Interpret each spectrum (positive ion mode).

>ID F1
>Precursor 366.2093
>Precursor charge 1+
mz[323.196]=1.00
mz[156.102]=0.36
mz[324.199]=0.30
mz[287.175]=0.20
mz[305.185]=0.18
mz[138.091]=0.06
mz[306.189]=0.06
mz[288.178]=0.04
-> Low-mass fragments fit 156.102 C8H14NO2+, 138.091 C8H12NO+. Retention time: 286 s.

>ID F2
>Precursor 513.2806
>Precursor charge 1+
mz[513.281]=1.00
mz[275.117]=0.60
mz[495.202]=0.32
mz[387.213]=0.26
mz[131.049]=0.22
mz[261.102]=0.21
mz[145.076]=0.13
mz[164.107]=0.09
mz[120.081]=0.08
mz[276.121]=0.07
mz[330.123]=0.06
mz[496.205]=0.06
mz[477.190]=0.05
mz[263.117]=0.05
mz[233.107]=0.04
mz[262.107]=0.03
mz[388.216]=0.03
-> Low-mass fragments fit 164.107 C10H14NO+, 145.076 C9H9N2+, 120.081 C8H10N+. Retention time: 286 s.

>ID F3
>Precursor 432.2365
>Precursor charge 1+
mz[432.237]=1.00 C24H34NO6+ (precursor)
mz[391.070]=0.80
mz[392.067]=0.71
mz[335.008]=0.70
mz[358.037]=0.56
mz[415.058]=0.56
mz[376.049]=0.55
mz[414.227]=0.46 C24H32NO5+
mz[347.080]=0.39
mz[370.200]=0.38 C22H28NO4+
mz[161.132]=0.36 C12H17+
mz[83.049]=0.35 C5H7O+
mz[369.053]=0.33
mz[105.070]=0.30 C8H9+
mz[188.055]=0.29 C7H10NO5+
mz[159.116]=0.26 C12H15+
mz[227.179]=0.24 C17H23+
mz[147.116]=0.24 C11H15+
mz[81.070]=0.24 C6H9+
mz[368.221]=0.24 C23H30NO3+
mz[287.200]=0.24 C19H27O2+
mz[93.070]=0.21 C7H9+
mz[415.172]=0.21
mz[190.086]=0.21 C11H12NO2+
mz[377.054]=0.21
mz[119.085]=0.21 C9H11+
mz[95.085]=0.20 C7H11+
mz[121.101]=0.20 C9H13+
-> Tentative composition C24H34NO6+. A better scan would help confirm this. (p = 0.71). Retention time: 287 s.

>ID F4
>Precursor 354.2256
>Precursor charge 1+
mz[111.044]=1.00 C6H7O2+
mz[277.180]=0.93 C17H25O3+
mz[147.116]=0.71 C11H15+
mz[95.085]=0.55 C7H11+
mz[167.106]=0.52 C10H15O2+
mz[121.101]=0.45 C9H13+
mz[81.070]=0.41 C6H9+
mz[105.070]=0.38 C8H9+
mz[165.127]=0.36 C11H17O+
mz[93.070]=0.35 C7H9+
mz[119.085]=0.31 C9H11+
mz[109.101]=0.31 C8H13+
mz[107.085]=0.31 C8H11+
mz[133.101]=0.30 C10H13+
mz[193.122]=0.26 C12H17O2+
mz[216.065]=0.26
mz[259.169]=0.26 C17H23O2+
mz[145.101]=0.25 C11H13+
mz[135.117]=0.24 C10H15+
mz[216.159]=0.24 C11H22NO3+
mz[129.054]=0.23 C6H9O3+
mz[275.200]=0.21 C18H27O2+
mz[91.054]=0.19 C7H7+
mz[123.080]=0.19 C8H11O+
mz[67.054]=0.19 C5H7+
mz[131.085]=0.18 C10H11+
mz[69.070]=0.18 C5H9+
mz[159.116]=0.17 C12H15+
-> Composition C19H32NO5+; not identified further. A better scan would help confirm this. (p = 0.91). Retention time: 287 s.

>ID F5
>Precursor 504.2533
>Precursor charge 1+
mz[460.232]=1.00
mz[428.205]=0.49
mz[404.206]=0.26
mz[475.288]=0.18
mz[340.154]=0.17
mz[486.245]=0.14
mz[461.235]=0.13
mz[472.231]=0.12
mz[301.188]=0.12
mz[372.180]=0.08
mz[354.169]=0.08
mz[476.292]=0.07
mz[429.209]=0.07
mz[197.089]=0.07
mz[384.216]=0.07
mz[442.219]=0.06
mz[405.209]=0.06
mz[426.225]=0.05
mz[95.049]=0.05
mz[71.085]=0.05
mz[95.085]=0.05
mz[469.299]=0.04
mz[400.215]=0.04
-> Low-mass fragments fit 95.049 C6H7O+, 71.085 C5H11+. Retention time: 287 s.

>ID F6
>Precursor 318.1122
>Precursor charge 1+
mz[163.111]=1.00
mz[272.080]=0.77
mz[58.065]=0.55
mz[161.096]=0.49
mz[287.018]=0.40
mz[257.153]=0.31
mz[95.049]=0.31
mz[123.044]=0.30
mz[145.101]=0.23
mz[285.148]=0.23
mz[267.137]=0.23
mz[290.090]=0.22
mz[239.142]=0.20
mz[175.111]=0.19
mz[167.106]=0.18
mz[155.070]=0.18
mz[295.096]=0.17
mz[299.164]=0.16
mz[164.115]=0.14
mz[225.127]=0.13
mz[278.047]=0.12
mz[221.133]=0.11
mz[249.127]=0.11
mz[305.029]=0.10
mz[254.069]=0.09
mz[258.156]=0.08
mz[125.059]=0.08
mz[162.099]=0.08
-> Low-mass fragments fit 163.111 C11H15O+, 155.070 C8H11O3+, 125.059 C7H9O2+, 123.044 C7H7O2+, 95.049 C6H7O+, 58.065 C3H8N+. Retention time: 287 s.

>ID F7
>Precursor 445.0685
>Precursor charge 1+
mz[445.069]=1.00 C20H17N2O8S+ (precursor)
mz[427.058]=0.67 C20H15N2O7S+
mz[409.272]=0.56
mz[370.037]=0.27 C18H12NO6S+
mz[427.283]=0.19
mz[381.053]=0.18 C19H13N2O5S+
mz[342.041]=0.15 C14H14O8S+•
mz[298.050]=0.10
mz[313.215]=0.10
mz[428.061]=0.10
mz[391.262]=0.09
mz[399.064]=0.08 C19H15N2O6S+
mz[390.070]=0.07
mz[314.047]=0.05 C16H12NO4S+
mz[282.075]=0.05 C16H12NO4+
mz[285.021]=0.04 C15H9O4S+
mz[326.045]=0.04
mz[408.260]=0.04
mz[310.071]=0.04 C17H12NO5+
mz[341.210]=0.04
mz[123.080]=0.03 C8H11O+
mz[97.065]=0.03 C6H9O+
mz[109.065]=0.03 C7H9O+
mz[267.174]=0.03
mz[273.021]=0.03 C14H9O4S+
mz[353.062]=0.03
mz[85.065]=0.03 C5H9O+
mz[121.065]=0.03 C8H9O+
-> Tentative composition C20H17N2O8S+. (p = 0.81). Retention time: 288 s.

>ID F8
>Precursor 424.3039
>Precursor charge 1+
mz[190.050]=1.00 C10H8NO3+
mz[172.039]=0.69 C10H6NO2+
mz[361.236]=0.40 C22H33O4+
mz[175.075]=0.32 C11H11O2+
mz[120.044]=0.30
mz[343.226]=0.30 C22H31O3+
mz[406.164]=0.28
mz[218.044]=0.26
mz[217.122]=0.22 C14H17O2+
mz[407.256]=0.17
mz[189.163]=0.16 C14H21+
mz[147.117]=0.16 C11H15+
mz[233.116]=0.15 C14H17O3+
mz[123.044]=0.14 C7H7O2+
mz[133.101]=0.14 C10H13+
mz[311.199]=0.12 C21H27O2+
mz[121.101]=0.12 C9H13+
mz[109.101]=0.12 C8H13+
mz[100.112]=0.11
mz[95.049]=0.11 C6H7O+
mz[364.117]=0.10
mz[189.127]=0.10 C13H17O+
mz[85.065]=0.10 C5H9O+
mz[145.101]=0.10 C11H13+
mz[379.247]=0.10 C22H35O5+
mz[155.070]=0.10 C8H11O3+
mz[277.154]=0.09
mz[105.070]=0.09 C8H9+
-> Tentative composition C24H42NO5+. (p = 0.81). Retention time: 288 s.

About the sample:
MS platform: Q Exactive
Study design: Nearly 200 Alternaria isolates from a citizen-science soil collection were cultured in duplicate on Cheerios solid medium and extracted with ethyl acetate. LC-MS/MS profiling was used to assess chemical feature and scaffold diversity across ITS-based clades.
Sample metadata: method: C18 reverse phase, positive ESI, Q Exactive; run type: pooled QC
Data set: Chemical and Genetic Fungal Diversity
